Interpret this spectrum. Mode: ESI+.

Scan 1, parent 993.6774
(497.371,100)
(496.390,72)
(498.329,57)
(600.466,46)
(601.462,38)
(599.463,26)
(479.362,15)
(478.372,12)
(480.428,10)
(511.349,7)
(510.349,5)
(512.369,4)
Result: Best ion formula, uncertain: C48H101N2O14P2+. The selected precursor is its M+2 isotope peak. Estimated probability 0.69. Retention time: 7.6 min.

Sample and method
MS platform: LTQ Velos ETD
Sample: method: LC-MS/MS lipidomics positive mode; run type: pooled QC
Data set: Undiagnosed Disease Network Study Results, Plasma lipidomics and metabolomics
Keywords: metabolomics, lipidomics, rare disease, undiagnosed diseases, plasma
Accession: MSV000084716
